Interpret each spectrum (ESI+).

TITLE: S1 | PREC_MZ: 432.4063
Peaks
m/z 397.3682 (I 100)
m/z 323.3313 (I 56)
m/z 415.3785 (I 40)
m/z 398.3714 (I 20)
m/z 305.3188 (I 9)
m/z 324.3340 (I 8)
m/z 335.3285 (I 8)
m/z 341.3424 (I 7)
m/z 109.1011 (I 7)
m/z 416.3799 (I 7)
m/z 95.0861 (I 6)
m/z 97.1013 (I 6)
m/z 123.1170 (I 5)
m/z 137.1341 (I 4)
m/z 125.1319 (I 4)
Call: Probably MG 22:0, C25H50O4, as [M+NH4]+. RT 15.7 min.
Peak assignments: 95.0861 C7H11+ | 97.1013 C7H13+ | 109.1011 C8H13+ | 125.1319 C9H17+ | 305.3188 C22H41+ | 323.3313 C22H43O+ | 341.3424 C22H45O2+ loss of C3H9NO2 | 397.3682 C25H49O3+ loss of H2O + NH3 | 415.3785 C25H51O4+ loss of NH3

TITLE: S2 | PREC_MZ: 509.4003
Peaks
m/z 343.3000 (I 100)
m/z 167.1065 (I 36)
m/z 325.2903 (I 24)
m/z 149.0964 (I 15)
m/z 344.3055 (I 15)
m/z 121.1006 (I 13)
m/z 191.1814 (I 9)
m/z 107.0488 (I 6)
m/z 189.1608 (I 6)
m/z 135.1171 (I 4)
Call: Best ion formula, uncertain: C34H53O3+. RT 15.8 min.
Peak assignments: 107.0488 C7H7O+ | 149.0964 C10H13O+ | 167.1065 C10H15O2+ | 325.2903 C24H37+ | 343.3000 C24H39O+

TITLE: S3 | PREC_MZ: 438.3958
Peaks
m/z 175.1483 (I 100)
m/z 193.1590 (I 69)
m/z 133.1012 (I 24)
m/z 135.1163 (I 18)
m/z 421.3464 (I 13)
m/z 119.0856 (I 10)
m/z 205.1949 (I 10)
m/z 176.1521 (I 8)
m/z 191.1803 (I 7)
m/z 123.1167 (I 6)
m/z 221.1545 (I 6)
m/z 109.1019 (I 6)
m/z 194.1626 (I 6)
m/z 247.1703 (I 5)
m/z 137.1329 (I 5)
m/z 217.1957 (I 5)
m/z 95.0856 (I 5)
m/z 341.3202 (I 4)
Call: Likely formula C27H48O3 ([M+NH4]+, ion C27H52NO3+). RT 15.9 min.
Peak assignments: 95.0856 C7H11+ | 109.1019 C8H13+ | 119.0856 C9H11+ | 137.1329 C10H17+ | 193.1590 C13H21O+ | 205.1949 C15H25+ | 217.1957 C16H25+ | 221.1545 C14H21O2+ | 341.3202 C25H41+ loss of C2H11NO3

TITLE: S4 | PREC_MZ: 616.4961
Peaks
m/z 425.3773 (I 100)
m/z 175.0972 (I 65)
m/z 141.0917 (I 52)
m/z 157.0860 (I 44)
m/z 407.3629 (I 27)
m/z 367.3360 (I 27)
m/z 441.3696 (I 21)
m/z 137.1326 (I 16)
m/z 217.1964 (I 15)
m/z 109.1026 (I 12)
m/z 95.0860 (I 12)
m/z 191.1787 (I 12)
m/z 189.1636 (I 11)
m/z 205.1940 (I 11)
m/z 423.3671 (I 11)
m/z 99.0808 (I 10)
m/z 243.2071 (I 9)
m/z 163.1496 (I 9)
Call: Best ion formula, uncertain: C38H66NO5+. RT 15.8 min.
Peak assignments: 95.0860 C7H11+ | 99.0808 C6H11O+ | 137.1326 C10H17+ | 141.0917 C8H13O2+ | 157.0860 C8H13O3+ | 175.0972 C8H15O4+ | 205.1940 C15H25+ | 367.3360 C27H43+ | 425.3773 C30H49O+

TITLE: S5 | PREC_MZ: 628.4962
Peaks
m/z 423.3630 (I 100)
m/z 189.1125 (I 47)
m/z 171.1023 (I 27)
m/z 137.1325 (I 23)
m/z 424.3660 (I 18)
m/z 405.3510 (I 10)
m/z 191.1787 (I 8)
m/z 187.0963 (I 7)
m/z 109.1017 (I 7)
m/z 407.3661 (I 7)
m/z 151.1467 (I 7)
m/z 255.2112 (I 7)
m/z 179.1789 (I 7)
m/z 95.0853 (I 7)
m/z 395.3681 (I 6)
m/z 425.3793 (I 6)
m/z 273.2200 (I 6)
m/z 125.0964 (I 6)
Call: Likely formula C39H62O5 ([M+NH4]+, ion C39H66NO5+). Likely class: Prenol lipids. RT 15.7 min.
Peak assignments: 95.0853 C7H11+ | 109.1017 C8H13+ | 125.0964 C8H13O+ | 137.1325 C10H17+ | 171.1023 C9H15O3+ | 179.1789 C13H23+ | 187.0963 C9H15O4+ | 189.1125 C9H17O4+ | 255.2112 C19H27+ | 273.2200 C19H29O+ | 395.3681 C29H47+ | 405.3510 C30H45+ | 407.3661 C30H47+ | 423.3630 C30H47O+ | 425.3793 C30H49O+

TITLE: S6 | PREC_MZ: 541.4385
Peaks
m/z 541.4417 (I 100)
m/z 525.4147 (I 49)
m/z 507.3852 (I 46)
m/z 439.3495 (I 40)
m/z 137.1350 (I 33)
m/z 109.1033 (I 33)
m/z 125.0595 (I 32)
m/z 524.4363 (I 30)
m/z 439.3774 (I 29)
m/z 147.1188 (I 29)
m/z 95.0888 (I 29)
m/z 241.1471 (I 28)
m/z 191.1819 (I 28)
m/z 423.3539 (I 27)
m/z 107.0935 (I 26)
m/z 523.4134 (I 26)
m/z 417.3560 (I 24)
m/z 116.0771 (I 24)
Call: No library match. Formula: undetermined. RT 15.5 min.

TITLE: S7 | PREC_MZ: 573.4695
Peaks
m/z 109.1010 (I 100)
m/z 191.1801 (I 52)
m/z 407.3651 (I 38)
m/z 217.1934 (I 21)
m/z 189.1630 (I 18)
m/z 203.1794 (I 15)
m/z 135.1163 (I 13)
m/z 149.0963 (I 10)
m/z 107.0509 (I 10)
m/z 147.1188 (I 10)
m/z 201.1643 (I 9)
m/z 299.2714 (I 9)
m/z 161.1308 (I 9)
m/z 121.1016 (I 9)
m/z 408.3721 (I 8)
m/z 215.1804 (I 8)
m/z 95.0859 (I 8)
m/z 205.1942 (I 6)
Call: Likely formula C40H60O2 ([M+H]+, ion C40H61O2+). Likely class: Prenol lipids. RT 15.8 min.
Peak assignments: 95.0859 C7H11+ | 109.1010 C8H13+ | 149.0963 C10H13O+ | 201.1643 C15H21+ | 205.1942 C15H25+ | 215.1804 C16H23+ | 407.3651 C30H47+

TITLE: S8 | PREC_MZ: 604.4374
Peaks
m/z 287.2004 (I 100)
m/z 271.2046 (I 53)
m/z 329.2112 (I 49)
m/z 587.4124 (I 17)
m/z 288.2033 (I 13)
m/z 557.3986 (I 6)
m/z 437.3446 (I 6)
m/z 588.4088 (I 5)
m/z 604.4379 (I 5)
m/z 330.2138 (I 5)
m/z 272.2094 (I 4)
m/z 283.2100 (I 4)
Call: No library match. Tentative formulas, best first: C31H62N3O6S+ (91% of fragment height). RT 15.6 min.

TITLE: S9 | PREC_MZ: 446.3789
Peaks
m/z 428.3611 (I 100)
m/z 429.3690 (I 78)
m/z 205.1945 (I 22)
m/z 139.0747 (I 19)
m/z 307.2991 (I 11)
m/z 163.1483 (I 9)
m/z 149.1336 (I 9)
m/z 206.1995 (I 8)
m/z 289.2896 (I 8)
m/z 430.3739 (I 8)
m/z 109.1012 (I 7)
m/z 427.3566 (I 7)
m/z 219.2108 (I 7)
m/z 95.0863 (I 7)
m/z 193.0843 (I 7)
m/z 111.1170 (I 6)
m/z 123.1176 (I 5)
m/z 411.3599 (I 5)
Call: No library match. Formula: undetermined. Low-mass fragments fit 111.1170 C8H15+, 109.1012 C8H13+, 95.0863 C7H11+. RT 15.7 min.

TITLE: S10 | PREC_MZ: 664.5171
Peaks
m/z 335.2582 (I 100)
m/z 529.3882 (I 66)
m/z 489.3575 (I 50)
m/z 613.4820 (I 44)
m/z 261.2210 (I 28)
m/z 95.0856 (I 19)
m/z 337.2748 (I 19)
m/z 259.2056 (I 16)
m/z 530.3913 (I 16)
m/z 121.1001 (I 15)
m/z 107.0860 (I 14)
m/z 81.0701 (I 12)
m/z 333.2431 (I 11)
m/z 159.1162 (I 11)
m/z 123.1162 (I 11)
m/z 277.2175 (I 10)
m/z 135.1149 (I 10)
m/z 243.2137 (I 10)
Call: Best ion formula, uncertain: C37H71NNaO7+. Another ion of the same compound would help confirm this. RT 15.4 min.
Peak assignments: 81.0701 C6H9+ | 95.0856 C7H11+ | 107.0860 C8H11+ | 159.1162 C12H15+ | 259.2056 C18H27O+ | 261.2210 C18H29O+ | 277.2175 C18H29O2+ | 333.2431 C21H33O3+ | 335.2582 C21H35O3+ | 337.2748 C21H37O3+ | 489.3575 C28H50NaO5+

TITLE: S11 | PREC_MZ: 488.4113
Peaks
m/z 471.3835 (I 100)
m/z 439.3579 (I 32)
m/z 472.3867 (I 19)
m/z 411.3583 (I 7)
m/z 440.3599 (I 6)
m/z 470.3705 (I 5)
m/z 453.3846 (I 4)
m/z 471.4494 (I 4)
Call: Best ion formula, uncertain: C31H54NO3+. This scan alone may not settle the call. RT 15.7 min.
Peak assignments: 439.3579 C30H47O2+ loss of CH7NO | 471.3835 C31H51O3+ loss of NH3

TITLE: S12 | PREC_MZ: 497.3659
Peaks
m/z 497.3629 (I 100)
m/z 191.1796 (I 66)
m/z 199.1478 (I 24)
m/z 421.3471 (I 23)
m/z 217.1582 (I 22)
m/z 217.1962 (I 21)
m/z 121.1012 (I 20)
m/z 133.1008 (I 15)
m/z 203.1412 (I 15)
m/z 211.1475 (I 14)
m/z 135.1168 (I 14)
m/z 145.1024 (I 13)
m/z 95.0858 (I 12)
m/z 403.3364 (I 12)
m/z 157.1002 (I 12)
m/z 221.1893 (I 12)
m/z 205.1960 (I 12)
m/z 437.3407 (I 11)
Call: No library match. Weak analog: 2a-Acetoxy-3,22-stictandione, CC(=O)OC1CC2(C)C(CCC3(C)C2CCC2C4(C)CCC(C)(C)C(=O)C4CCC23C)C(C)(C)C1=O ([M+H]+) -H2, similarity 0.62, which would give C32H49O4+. Tentative formulas, best first: C32H49O4+ (87% of fragment height). If C32H49O4+: fragments: 437.3407 C30H45O2+, 421.3471 C30H45O+, 403.3364 C30H43+, 221.1893 C15H25O+, 217.1962 C16H25+, 217.1582 C15H21O+, 211.1475 C16H19+, 205.1960 C15H25+, 199.1478 C15H19+, 157.1002 C12H13+, 95.0858 C7H11+. Neutral losses: C2H4O2 to 437.3407. RT 15.7 min.

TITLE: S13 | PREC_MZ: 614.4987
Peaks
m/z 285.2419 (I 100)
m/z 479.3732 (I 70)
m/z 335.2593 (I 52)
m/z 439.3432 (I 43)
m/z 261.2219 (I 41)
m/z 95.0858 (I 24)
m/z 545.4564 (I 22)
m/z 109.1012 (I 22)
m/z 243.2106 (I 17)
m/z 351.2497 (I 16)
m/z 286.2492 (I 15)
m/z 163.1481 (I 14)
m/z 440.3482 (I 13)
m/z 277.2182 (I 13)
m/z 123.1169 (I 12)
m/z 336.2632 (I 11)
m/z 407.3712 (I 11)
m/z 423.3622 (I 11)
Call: Best ion formula, uncertain: C35H68NO7+. This scan alone may not settle the call. RT 15.8 min.
Peak assignments: 95.0858 C7H11+ | 109.1012 C8H13+ | 243.2106 C18H27+ | 261.2219 C18H29O+ | 285.2419 C17H33O3+ | 335.2593 C21H35O3+ | 439.3432 C26H47O5+

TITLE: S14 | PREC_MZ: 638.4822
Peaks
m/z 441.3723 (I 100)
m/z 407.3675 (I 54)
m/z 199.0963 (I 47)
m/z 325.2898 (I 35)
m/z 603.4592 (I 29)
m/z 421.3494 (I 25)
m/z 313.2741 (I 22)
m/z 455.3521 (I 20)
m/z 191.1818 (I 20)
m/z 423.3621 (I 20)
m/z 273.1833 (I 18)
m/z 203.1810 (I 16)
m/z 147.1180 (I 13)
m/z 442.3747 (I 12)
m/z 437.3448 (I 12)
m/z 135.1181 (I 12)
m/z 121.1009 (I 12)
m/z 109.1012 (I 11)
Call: Best ion formula, uncertain: C40H64NO5+. RT 15.7 min.
Peak assignments: 109.1012 C8H13+ | 199.0963 C10H15O4+ | 273.1833 C18H25O2+ | 313.2741 C19H37O3+ | 325.2898 C24H37+ | 407.3675 C30H47+ | 423.3621 C30H47O+ | 441.3723 C30H49O2+ | 455.3521 C30H47O3+

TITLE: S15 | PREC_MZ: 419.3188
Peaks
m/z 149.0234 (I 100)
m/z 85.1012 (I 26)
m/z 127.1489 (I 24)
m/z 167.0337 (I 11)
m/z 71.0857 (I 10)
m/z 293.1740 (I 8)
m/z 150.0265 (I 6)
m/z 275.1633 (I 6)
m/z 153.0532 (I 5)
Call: Tentatively Diisononyl phthalate, CC(C)CCCCCCOC(=O)c1ccccc1C(=O)OCCCCCCC(C)C or a related isomer (C26H42O4, [M+H]+). Likely class: Benzene and substituted derivatives. RT 15.6 min.
Peak assignments: 71.0857 C5H11+ | 85.1012 C6H13+ | 127.1489 C9H19+ | 149.0234 C8H5O3+ | 167.0337 C8H7O4+ | 275.1633 C17H23O3+ | 293.1740 C17H25O4+
Candidates for C26H42O4 [M+H]+, with the chance of each: Diisononyl phthalate, CC(C)CCCCCCOC(=O)c1ccccc1C(=O)OCCCCCCC(C)C (54%) | Bis(3,5,5-trimethylhexyl) phthalate, CC(CCOC(=O)c1ccccc1C(=O)OCCC(C)CC(C)(C)C)CC(C)(C)C (8%) | not listed (38%)

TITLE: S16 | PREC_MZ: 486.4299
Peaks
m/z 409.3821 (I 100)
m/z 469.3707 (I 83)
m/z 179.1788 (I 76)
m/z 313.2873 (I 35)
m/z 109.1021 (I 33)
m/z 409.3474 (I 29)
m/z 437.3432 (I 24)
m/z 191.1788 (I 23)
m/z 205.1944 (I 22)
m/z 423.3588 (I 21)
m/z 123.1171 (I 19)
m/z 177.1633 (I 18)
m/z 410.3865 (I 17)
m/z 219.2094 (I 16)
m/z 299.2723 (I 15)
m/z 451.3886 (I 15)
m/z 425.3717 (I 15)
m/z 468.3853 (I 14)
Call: Best ion formula, uncertain: C32H56NO2+. This scan alone may not settle the call. RT 15.6 min.
Peak assignments: 109.1021 C8H13+ | 177.1633 C13H21+ | 179.1788 C13H23+ | 205.1944 C15H25+ | 219.2094 C16H27+ | 299.2723 C22H35+ | 313.2873 C23H37+ | 409.3474 C29H45O+ loss of C3H11NO | 409.3821 C30H49+ loss of C2H7NO2
Candidates for C32H52O2 [M+NH4]+, with the chance of each: lupeol acetate, C=C(C)C1CCC2(C)CCC3(C)C(CCC4C5(C)CCC(OC(C)=O)C(C)(C)C5CCC43C)C12 (14%) | taraxasterol acetate, C=C1CCC2(C)CCC3(C)C(CCC4C5(C)CCC(OC(C)=O)C(C)(C)C5CCC43C)C2C1C (8%) | Germanicol acetate, CC(=O)OC1CCC2(C)C(CCC3(C)C2CCC2C4=CC(C)(C)CCC4(C)CCC23C)C1(C)C (6%) | not listed (72%)

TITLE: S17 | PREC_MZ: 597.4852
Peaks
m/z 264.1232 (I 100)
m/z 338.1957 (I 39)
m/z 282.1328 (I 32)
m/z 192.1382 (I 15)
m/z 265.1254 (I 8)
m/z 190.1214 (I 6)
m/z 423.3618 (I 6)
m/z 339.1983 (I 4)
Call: Best ion formula, uncertain: C34H65N2O6+. RT 15.9 min.
Peak assignments: 192.1382 C12H18NO+ | 264.1232 C14H18NO4+ | 282.1328 C14H20NO5+

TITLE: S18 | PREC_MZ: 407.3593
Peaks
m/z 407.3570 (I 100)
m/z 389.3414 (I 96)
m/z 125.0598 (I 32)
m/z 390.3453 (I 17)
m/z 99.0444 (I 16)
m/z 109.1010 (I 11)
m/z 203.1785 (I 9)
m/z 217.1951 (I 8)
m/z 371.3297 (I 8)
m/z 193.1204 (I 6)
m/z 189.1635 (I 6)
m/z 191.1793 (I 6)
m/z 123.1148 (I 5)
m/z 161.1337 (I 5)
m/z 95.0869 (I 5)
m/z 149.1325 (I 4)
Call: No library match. Formula: undetermined. Low-mass fragments fit 109.1010 C8H13+, 99.0444 C5H7O2+. RT 15.5 min.

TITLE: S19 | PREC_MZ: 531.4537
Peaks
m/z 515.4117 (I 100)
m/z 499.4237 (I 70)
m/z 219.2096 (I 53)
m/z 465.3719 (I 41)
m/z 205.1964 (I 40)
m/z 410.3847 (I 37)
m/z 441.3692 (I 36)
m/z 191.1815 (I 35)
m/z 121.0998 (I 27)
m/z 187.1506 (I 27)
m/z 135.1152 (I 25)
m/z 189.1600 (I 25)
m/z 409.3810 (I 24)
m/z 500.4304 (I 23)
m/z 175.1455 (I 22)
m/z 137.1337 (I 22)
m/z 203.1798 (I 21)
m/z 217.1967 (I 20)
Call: Best ion formula, uncertain: C33H59N2O3+. RT 15.9 min.

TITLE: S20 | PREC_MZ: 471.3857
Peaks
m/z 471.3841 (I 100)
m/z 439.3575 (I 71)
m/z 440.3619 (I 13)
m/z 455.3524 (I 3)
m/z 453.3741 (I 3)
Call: Best ion formula, uncertain: C31H51O3+. RT 15.7 min.
Peak assignments: 439.3575 C30H47O2+ loss of CH4O | 453.3741 C31H49O2+ loss of H2O | 455.3524 C30H47O3+ loss of CH4 | 471.3841 precursor

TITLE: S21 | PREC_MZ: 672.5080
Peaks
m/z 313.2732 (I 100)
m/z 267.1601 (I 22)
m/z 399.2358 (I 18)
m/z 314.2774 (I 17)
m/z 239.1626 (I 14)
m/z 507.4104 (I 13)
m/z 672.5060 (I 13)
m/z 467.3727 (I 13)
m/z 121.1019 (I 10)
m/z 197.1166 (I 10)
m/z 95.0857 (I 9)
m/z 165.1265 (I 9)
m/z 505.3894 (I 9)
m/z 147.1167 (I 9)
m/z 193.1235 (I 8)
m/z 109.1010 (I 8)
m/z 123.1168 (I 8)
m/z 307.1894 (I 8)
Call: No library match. Formula: undetermined. Low-mass fragments fit 147.1167 C11H15+, 109.1010 C8H13+, 95.0857 C7H11+. RT 15.7 min.

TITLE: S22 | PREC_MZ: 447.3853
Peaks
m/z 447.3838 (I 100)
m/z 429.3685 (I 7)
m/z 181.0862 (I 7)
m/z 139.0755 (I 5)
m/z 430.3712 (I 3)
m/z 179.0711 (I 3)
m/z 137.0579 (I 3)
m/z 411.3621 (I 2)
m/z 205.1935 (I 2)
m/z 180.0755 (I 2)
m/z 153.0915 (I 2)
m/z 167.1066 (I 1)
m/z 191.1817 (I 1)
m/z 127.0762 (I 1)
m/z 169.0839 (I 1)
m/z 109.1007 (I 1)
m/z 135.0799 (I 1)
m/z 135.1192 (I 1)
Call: Best ion formula, uncertain: C29H51O3+. RT 15.8 min.

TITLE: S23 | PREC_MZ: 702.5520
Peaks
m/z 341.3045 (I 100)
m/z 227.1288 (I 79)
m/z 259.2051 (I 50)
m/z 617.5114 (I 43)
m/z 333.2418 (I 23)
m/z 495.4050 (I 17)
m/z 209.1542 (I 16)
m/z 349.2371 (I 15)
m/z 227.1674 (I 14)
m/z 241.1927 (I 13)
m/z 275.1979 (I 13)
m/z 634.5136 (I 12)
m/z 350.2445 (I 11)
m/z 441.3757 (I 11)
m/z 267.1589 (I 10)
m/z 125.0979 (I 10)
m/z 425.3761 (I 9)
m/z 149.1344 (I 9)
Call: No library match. Formula: undetermined. RT 15.9 min.

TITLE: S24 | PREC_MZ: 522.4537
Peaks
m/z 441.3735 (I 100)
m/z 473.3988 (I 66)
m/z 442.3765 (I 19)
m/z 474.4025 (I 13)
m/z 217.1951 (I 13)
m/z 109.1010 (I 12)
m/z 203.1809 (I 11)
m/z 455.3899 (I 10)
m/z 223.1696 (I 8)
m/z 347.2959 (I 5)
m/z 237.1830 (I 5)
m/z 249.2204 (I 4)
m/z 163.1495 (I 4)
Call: Best ion formula, uncertain: C32H60NO4+. RT 15.9 min.
Peak assignments: 109.1010 C8H13+ | 217.1951 C16H25+ | 223.1696 C14H23O2+ | 249.2204 C17H29O+ | 347.2959 C23H39O2+ | 441.3735 C30H49O2+ loss of C2H11NO2 | 455.3899 C31H51O2+ loss of CH9NO2 | 473.3988 C31H53O3+ loss of CH7NO

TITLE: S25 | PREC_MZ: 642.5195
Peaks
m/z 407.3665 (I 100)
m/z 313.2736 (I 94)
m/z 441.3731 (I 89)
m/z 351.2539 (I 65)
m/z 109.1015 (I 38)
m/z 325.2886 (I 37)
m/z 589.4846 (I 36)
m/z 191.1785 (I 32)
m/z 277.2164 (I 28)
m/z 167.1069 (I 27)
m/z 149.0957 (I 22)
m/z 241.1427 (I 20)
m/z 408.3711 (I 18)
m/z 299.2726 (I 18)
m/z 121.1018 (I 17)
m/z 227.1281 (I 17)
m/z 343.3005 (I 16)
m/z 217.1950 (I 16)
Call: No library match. Formula: undetermined. Low-mass fragments fit 109.1015 C8H13+. RT 15.8 min.

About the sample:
Source given for the study: eudicotyledons
Acquired on: Maxis II q-TOF
Preparation in this study: Plant extracts analysed on a Maxis II q-TOF with MS2 acquisition; solvent blanks and pooled QC injections interspersed.
Study: Various plant parts
